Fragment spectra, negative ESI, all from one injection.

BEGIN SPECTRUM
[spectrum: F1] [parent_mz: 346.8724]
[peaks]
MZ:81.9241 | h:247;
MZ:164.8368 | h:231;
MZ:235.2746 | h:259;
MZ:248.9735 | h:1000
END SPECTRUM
Reads as inorganic or metal-containing ion. (p = 0.65). tR 153 s. CE 25.

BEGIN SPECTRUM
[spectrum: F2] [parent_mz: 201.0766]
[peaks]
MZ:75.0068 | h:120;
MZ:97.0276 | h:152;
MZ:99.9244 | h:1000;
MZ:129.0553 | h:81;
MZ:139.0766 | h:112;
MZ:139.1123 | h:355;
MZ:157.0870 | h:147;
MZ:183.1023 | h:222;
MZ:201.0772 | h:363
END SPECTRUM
Not annotated. The spectrum may be mixed. tR 159 s. CE 25.

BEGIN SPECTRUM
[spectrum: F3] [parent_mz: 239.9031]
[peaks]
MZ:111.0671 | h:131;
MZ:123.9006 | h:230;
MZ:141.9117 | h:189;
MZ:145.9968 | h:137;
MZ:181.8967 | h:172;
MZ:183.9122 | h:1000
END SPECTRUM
Reads as inorganic or metal-containing ion. (p = 0.80). tR 160 s. CE 25.

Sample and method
Organism or sample type: Homo sapiens
MS platform: Thermo Q Exactive Orbitrap
Sample metadata: blank injection
Sample: material: renal cancer cells; method: negative ion mode; strain: RCC4; extract: methanol-chloroform lipid extraction; genotype: control shRNA (shNC); medium: DMEM with 10% fetal bovine serum
Dataset: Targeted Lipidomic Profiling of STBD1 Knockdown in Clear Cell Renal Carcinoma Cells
